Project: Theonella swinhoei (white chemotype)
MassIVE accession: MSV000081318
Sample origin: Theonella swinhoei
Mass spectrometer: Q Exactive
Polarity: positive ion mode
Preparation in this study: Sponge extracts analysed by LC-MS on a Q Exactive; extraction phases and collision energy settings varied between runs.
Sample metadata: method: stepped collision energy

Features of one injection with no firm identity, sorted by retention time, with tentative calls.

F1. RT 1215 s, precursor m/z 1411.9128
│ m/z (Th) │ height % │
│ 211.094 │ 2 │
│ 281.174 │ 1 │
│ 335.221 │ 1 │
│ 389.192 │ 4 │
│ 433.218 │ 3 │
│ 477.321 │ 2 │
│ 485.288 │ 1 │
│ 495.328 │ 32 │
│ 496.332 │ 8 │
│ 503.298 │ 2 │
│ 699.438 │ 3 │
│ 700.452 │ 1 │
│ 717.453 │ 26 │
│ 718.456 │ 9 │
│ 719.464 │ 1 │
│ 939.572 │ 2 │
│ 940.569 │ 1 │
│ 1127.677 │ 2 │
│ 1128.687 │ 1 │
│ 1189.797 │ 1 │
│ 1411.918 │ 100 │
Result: Best ion formula, uncertain: C78H132NaO20+.

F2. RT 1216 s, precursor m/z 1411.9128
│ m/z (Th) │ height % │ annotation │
│ 211.094 │ 3 │  │
│ 281.173 │ 1 │  │
│ 389.194 │ 5 │ C20H30NaO6+ │
│ 390.197 │ 1 │  │
│ 433.218 │ 4 │ C31H29O2+ │
│ 477.321 │ 2 │ C26H46NaO6+ │
│ 495.328 │ 44 │  │
│ 496.331 │ 15 │  │
│ 497.337 │ 2 │  │
│ 503.301 │ 2 │  │
│ 699.442 │ 3 │  │
│ 717.453 │ 32 │  │
│ 718.457 │ 16 │  │
│ 719.462 │ 4 │  │
│ 939.582 │ 2 │ C52H84NaO13+ │
│ 940.584 │ 1 │  │
│ 1127.681 │ 3 │ C59H99O20+ │
│ 1128.692 │ 2 │  │
│ 1411.919 │ 100 │ C78H132NaO20+ (precursor) │
Result: Best ion formula, uncertain: C78H132NaO20+.

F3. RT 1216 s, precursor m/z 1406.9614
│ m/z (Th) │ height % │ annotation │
│ 97.065 │ 39 │ C6H9O+ │
│ 99.081 │ 23 │ C6H11O+ │
│ 105.070 │ 32 │ C8H9+ │
│ 107.086 │ 48 │ C8H11+ │
│ 109.101 │ 29 │ C8H13+ │
│ 119.086 │ 25 │ C9H11+ │
│ 121.101 │ 30 │  │
│ 123.080 │ 60 │  │
│ 125.096 │ 28 │  │
│ 133.101 │ 26 │  │
│ 135.117 │ 24 │  │
│ 145.101 │ 35 │  │
│ 147.116 │ 32 │  │
│ 149.132 │ 23 │  │
│ 155.106 │ 31 │  │
│ 159.116 │ 33 │  │
│ 175.148 │ 22 │  │
│ 183.138 │ 33 │  │
│ 191.143 │ 22 │  │
│ 223.169 │ 100 │  │
│ 224.172 │ 24 │  │
│ 263.200 │ 67 │  │
Result: Best ion formula, uncertain: C78H136NO20+. A better scan would help confirm this.

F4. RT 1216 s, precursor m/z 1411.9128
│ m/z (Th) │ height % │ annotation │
│ 107.086 │ 35 │ C8H11+ │
│ 119.086 │ 21 │ C9H11+ │
│ 121.101 │ 23 │  │
│ 123.080 │ 63 │  │
│ 131.085 │ 22 │  │
│ 133.101 │ 31 │  │
│ 135.116 │ 22 │  │
│ 145.101 │ 23 │  │
│ 147.117 │ 36 │  │
│ 149.133 │ 28 │  │
│ 159.117 │ 63 │  │
│ 173.132 │ 22 │  │
│ 183.137 │ 24 │  │
│ 187.147 │ 24 │  │
│ 495.328 │ 100 │  │
│ 496.331 │ 96 │ C33H45NaO2+• │
│ 497.336 │ 66 │ C24H49O10+ │
│ 717.447 │ 34 │  │
│ 718.454 │ 79 │  │
│ 719.459 │ 70 │  │
│ 720.465 │ 23 │  │
│ 1026.148 │ 23 │  │
Result: Ion C78H132NaO20+, likely [M+Na]+ of C78H132O20; structure open. Another ion of the same compound would help confirm this.

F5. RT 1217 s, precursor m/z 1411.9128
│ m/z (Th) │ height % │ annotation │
│ 107.086 │ 4 │ C8H11+ │
│ 119.086 │ 4 │ C9H11+ │
│ 123.081 │ 5 │  │
│ 147.117 │ 4 │  │
│ 167.068 │ 5 │ C7H12NaO3+ │
│ 211.094 │ 5 │  │
│ 281.173 │ 4 │ C14H26NaO4+ │
│ 389.192 │ 9 │ C29H25O+ │
│ 433.218 │ 11 │ C31H29O2+ │
│ 434.224 │ 4 │  │
│ 477.322 │ 6 │  │
│ 495.328 │ 93 │  │
│ 496.332 │ 38 │  │
│ 497.334 │ 8 │  │
│ 699.446 │ 4 │  │
│ 700.447 │ 5 │  │
│ 717.453 │ 58 │  │
│ 718.457 │ 43 │  │
│ 719.456 │ 15 │  │
│ 940.581 │ 4 │  │
│ 1129.696 │ 5 │ C59H101O20+ │
│ 1411.921 │ 100 │ C78H132NaO20+ (precursor) │
Result: Best ion formula, uncertain: C78H132NaO20+.

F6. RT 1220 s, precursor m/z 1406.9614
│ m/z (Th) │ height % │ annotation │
│ 97.065 │ 40 │ C6H9O+ │
│ 105.070 │ 24 │ C8H9+ │
│ 107.086 │ 43 │ C8H11+ │
│ 109.101 │ 24 │ C8H13+ │
│ 119.085 │ 27 │ C9H11+ │
│ 121.101 │ 32 │  │
│ 123.080 │ 55 │  │
│ 125.096 │ 29 │  │
│ 133.101 │ 27 │  │
│ 135.117 │ 29 │  │
│ 145.101 │ 39 │  │
│ 147.116 │ 31 │  │
│ 149.132 │ 25 │  │
│ 155.106 │ 31 │  │
│ 159.116 │ 34 │  │
│ 161.132 │ 25 │  │
│ 183.137 │ 29 │  │
│ 187.148 │ 25 │  │
│ 191.143 │ 23 │  │
│ 223.169 │ 100 │  │
│ 263.200 │ 66 │  │
│ 267.232 │ 24 │  │
Result: Best ion formula, uncertain: C78H136NO20+.

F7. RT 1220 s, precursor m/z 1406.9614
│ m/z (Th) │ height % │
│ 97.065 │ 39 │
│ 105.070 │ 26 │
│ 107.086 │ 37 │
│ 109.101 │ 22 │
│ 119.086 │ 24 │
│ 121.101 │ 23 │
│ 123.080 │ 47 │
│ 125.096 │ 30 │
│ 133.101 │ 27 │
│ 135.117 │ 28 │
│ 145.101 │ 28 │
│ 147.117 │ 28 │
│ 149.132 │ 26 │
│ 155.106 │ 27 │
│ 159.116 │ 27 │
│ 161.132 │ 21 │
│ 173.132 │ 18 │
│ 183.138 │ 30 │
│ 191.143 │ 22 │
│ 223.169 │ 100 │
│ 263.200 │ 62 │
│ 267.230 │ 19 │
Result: Best ion formula, uncertain: C78H136NO20+. A better scan would help confirm this.

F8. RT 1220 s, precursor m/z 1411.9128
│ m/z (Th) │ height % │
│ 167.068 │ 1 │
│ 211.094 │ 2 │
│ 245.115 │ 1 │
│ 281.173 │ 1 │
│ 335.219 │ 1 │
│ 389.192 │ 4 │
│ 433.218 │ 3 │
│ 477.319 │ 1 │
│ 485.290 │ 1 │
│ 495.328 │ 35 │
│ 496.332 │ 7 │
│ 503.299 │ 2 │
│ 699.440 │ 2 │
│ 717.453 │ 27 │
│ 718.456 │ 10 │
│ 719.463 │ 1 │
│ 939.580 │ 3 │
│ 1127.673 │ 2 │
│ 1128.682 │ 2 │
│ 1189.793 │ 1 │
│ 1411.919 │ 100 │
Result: Best ion formula, uncertain: C78H132NaO20+.

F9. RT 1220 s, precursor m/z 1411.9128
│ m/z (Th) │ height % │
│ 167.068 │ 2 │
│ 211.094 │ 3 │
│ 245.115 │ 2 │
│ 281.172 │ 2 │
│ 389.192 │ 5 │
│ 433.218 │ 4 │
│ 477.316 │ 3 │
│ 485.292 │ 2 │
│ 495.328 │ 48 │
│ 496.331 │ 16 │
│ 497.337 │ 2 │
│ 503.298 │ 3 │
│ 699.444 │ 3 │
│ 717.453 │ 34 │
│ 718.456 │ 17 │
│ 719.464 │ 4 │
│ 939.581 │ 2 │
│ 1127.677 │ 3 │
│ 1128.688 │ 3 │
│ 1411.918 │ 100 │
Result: Best ion formula, uncertain: C78H132NaO20+.

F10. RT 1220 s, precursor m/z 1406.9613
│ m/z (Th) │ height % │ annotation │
│ 97.065 │ 38 │ C6H9O+ │
│ 105.070 │ 28 │ C8H9+ │
│ 107.086 │ 54 │ C8H11+ │
│ 109.101 │ 28 │ C8H13+ │
│ 119.086 │ 25 │ C9H11+ │
│ 121.101 │ 30 │  │
│ 123.080 │ 55 │  │
│ 125.096 │ 28 │  │
│ 131.086 │ 21 │  │
│ 133.101 │ 26 │  │
│ 135.116 │ 29 │  │
│ 145.101 │ 39 │  │
│ 147.116 │ 31 │  │
│ 149.132 │ 24 │  │
│ 155.107 │ 28 │  │
│ 159.117 │ 34 │  │
│ 161.133 │ 22 │  │
│ 183.138 │ 37 │  │
│ 191.143 │ 26 │  │
│ 223.169 │ 100 │  │
│ 224.172 │ 28 │  │
│ 263.200 │ 64 │  │
Result: Best ion formula, uncertain: C78H136NO20+.

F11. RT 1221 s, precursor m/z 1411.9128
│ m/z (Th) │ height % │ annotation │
│ 105.070 │ 66 │ C8H9+ │
│ 107.085 │ 56 │ C8H11+ │
│ 109.101 │ 59 │ C8H13+ │
│ 121.101 │ 62 │  │
│ 123.080 │ 100 │  │
│ 133.101 │ 76 │  │
│ 135.117 │ 53 │  │
│ 145.101 │ 67 │  │
│ 147.116 │ 61 │  │
│ 155.107 │ 29 │  │
│ 159.116 │ 72 │  │
│ 169.102 │ 26 │ C13H13+ │
│ 173.132 │ 29 │  │
│ 187.147 │ 27 │  │
│ 191.142 │ 28 │  │
│ 223.169 │ 48 │  │
│ 495.327 │ 54 │  │
│ 496.330 │ 84 │  │
│ 497.332 │ 62 │ C24H49O10+ │
│ 718.457 │ 48 │  │
│ 719.455 │ 64 │  │
│ 720.456 │ 28 │  │
Result: [M+Na]+ of C78H132O20; a weak lead is COC1CC(C)OC(CCC(C)C(O)C(C)C(O)C(C)C2CC(O)C(C)C(OC)CC3CC=CC(CC(O)CC=C(C)C=CC(=O)OC(C(C)C(O)C(C)C(O)C(C)CCC4CC(OC)CC(C)O4)CC(O)C(C)C(OC)CC4CC=CC(CC(O)CC=C(C)C=CC(=O)O2)O4)O3)C1 or something close to it. Another ion of the same compound would help confirm this.

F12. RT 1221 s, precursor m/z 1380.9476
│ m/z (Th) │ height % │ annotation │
│ 97.065 │ 51 │ C6H9O+ │
│ 99.081 │ 29 │ C6H11O+ │
│ 105.070 │ 43 │ C8H9+ │
│ 107.086 │ 63 │ C8H11+ │
│ 109.101 │ 47 │ C8H13+ │
│ 119.086 │ 24 │ C9H11+ │
│ 121.101 │ 29 │  │
│ 123.080 │ 74 │  │
│ 125.096 │ 48 │  │
│ 131.085 │ 24 │  │
│ 133.101 │ 31 │  │
│ 135.116 │ 42 │  │
│ 145.101 │ 37 │  │
│ 147.117 │ 36 │  │
│ 149.132 │ 27 │  │
│ 155.106 │ 38 │  │
│ 159.117 │ 24 │  │
│ 183.138 │ 46 │  │
│ 191.142 │ 32 │  │
│ 223.169 │ 100 │  │
│ 263.200 │ 83 │  │
│ 267.232 │ 25 │  │
Result: Ion C76H134NO20+, likely [M+NH4]+ of C76H130O20; structure open. A better scan would help confirm this.

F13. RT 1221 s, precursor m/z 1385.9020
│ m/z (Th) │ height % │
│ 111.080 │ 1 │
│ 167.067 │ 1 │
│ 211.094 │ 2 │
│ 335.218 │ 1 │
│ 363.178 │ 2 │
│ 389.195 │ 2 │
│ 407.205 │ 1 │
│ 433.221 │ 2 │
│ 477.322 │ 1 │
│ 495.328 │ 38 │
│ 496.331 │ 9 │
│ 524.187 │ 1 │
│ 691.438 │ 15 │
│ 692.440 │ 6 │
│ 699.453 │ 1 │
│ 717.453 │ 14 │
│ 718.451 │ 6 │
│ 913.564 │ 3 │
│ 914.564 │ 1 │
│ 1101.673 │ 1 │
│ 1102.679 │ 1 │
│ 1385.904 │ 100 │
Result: Best ion formula, uncertain: C76H130NaO20+.

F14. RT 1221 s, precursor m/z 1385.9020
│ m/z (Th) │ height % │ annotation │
│ 167.068 │ 2 │  │
│ 211.094 │ 3 │ C9H16NaO4+ │
│ 281.173 │ 4 │ C14H26NaO4+ │
│ 363.177 │ 2 │  │
│ 389.195 │ 3 │ C20H30NaO6+ │
│ 407.204 │ 4 │ C20H32NaO7+ │
│ 477.321 │ 4 │  │
│ 495.328 │ 55 │  │
│ 496.331 │ 20 │  │
│ 497.339 │ 2 │  │
│ 691.436 │ 20 │  │
│ 692.439 │ 12 │  │
│ 693.445 │ 2 │  │
│ 699.443 │ 2 │  │
│ 717.452 │ 22 │  │
│ 718.456 │ 10 │  │
│ 719.461 │ 1 │  │
│ 913.565 │ 2 │  │
│ 914.573 │ 1 │  │
│ 1101.679 │ 2 │  │
│ 1102.681 │ 1 │  │
│ 1385.903 │ 100 │ C76H130NaO20+ (precursor) │
Result: Best ion formula, uncertain: C76H130NaO20+.

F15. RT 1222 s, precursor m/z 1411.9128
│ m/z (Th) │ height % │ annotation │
│ 105.070 │ 6 │ C8H9+ │
│ 107.086 │ 6 │ C8H11+ │
│ 109.102 │ 6 │ C8H13+ │
│ 123.081 │ 7 │  │
│ 145.101 │ 8 │  │
│ 147.117 │ 7 │  │
│ 155.107 │ 6 │  │
│ 159.117 │ 9 │  │
│ 161.133 │ 6 │  │
│ 211.095 │ 6 │ C9H16NaO4+ │
│ 223.170 │ 5 │  │
│ 389.191 │ 10 │ C29H25O+ │
│ 433.222 │ 8 │ C22H34NaO7+ │
│ 477.320 │ 7 │ C26H46NaO6+ │
│ 495.328 │ 91 │  │
│ 496.331 │ 42 │  │
│ 497.338 │ 10 │  │
│ 717.455 │ 49 │  │
│ 718.456 │ 43 │  │
│ 719.460 │ 14 │  │
│ 1128.684 │ 5 │  │
│ 1411.921 │ 100 │ C78H132NaO20+ (precursor) │
Result: Best ion formula, uncertain: C78H132NaO20+.
